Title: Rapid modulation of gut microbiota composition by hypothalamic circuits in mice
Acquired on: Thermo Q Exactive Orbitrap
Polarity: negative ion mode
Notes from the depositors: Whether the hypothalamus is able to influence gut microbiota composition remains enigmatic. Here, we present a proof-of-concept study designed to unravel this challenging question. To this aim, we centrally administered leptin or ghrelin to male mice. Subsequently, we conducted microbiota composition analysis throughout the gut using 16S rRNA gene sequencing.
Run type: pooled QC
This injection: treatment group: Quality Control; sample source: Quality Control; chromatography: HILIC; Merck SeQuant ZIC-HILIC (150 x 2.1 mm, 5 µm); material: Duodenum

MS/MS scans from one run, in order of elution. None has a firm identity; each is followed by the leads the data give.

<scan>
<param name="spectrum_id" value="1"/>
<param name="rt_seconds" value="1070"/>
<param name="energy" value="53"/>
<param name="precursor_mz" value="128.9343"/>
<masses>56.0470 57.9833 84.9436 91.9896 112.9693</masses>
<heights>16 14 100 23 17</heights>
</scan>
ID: Likely inorganic or metal-containing ion. Estimated probability 0.65.

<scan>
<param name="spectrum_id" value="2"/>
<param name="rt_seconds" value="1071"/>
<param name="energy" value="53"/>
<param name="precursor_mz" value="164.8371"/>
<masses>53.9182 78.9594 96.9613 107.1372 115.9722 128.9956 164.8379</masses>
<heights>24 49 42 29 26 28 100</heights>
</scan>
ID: Likely inorganic or metal-containing ion. Estimated probability 0.65.

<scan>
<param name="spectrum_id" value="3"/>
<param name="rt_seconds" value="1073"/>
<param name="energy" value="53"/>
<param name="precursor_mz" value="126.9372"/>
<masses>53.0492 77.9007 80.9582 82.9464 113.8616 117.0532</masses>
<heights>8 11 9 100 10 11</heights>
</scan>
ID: Likely inorganic or metal-containing ion. Estimated probability 0.65.

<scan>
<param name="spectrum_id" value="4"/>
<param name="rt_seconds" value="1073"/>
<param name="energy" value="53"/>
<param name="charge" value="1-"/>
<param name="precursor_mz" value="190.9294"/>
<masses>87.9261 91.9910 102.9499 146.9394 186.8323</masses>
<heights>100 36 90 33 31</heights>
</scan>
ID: Likely inorganic or metal-containing ion. Estimated probability 0.65.

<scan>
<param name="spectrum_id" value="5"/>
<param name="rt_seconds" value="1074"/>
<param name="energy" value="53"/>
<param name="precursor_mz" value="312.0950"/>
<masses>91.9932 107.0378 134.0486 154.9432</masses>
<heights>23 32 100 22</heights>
<annotation>"" "C6H5NO-•" "C7H6N2O-•" ""</annotation>
</scan>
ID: Tentatively Adenosine, Nc1ncnc2c1ncn2C1OC(CO)C(O)C1O (C10H13N5O4, [M+HCOO]-). Estimated probability 0.68.
Structure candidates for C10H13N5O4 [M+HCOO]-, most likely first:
- Adenosine, Nc1ncnc2c1ncn2C1OC(CO)C(O)C1O 68%
- something else 32%

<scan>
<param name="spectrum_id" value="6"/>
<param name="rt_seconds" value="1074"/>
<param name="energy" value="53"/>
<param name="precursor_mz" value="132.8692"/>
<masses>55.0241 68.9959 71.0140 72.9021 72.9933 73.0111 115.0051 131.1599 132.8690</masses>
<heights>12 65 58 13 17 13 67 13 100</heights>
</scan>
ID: Unknown. The spectrum may be mixed.

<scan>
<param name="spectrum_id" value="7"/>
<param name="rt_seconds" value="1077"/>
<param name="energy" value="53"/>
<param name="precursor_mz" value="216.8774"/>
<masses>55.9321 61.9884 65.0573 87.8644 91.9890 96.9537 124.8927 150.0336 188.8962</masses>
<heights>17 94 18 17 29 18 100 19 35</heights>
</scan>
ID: Likely inorganic or metal-containing ion. Estimated probability 0.80.

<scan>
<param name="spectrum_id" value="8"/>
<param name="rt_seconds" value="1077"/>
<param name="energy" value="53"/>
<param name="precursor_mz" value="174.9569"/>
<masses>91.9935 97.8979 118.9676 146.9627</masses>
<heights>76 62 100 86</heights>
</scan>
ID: Likely inorganic or metal-containing ion. Estimated probability 0.65.

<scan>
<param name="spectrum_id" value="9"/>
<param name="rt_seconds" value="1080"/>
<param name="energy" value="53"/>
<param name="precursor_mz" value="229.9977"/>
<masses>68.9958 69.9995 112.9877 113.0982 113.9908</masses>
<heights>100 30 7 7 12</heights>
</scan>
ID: Tentative composition C4H3F6O4-. The selected precursor is its M+1 isotope peak. Estimated probability 0.74.

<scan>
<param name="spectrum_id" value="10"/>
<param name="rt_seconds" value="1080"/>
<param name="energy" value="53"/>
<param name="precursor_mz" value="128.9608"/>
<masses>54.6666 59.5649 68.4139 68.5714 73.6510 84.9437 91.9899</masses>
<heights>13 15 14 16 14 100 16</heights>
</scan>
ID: Likely inorganic or metal-containing ion. A better scan would help confirm this. Estimated probability 0.78. The spectrum may be mixed.

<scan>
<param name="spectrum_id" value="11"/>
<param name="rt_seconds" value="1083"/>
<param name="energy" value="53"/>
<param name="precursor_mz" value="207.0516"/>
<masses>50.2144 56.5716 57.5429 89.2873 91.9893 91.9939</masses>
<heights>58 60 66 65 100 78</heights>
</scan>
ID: Tentative composition C7H11O7-. A better scan would help confirm this. Some main peaks are unassigned, so the spectrum may be mixed.

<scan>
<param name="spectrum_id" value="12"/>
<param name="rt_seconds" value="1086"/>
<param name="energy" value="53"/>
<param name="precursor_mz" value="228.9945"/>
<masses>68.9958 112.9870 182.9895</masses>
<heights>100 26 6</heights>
<annotation>"CF3- (loss of C3H3F3O4)" "" "C3HF6O2- (loss of CH2O2)"</annotation>
</scan>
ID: Tentative composition C4H3F6O4-. Estimated probability 0.84.

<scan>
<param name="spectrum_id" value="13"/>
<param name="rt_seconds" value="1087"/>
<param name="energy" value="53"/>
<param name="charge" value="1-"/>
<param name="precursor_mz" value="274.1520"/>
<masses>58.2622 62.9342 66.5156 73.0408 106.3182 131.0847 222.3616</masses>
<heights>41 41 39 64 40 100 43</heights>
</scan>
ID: Ion C10H20N5O4-, likely [M-H]- of C10H21N5O4; structure open. Some main peaks are unassigned, so the spectrum may be mixed.

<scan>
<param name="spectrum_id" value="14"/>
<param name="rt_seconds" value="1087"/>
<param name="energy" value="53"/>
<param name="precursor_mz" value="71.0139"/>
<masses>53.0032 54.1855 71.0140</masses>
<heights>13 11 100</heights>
<annotation>"C3HO- (loss of H2O)" "" "C3H3O2- (precursor)"</annotation>
</scan>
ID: Tentative composition C3H3O2-. A better scan would help confirm this. Estimated probability 0.90.
Structure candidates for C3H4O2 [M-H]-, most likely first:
- Acrylic acid, C=CC(=O)O 26%
- 2-oxabicyclo[1.1.0]butan-1-ol, OC12CC1O2 3%
- 3-methylideneoxiran-2-ol, C=C1OC1O 3%
- something else 68%

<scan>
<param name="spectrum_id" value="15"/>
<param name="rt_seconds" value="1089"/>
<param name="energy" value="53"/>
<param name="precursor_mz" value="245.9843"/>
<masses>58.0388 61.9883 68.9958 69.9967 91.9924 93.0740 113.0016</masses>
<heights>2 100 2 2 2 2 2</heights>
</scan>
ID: Formula candidates: C4H9NO7PS- (score 0.17, explains 54%).
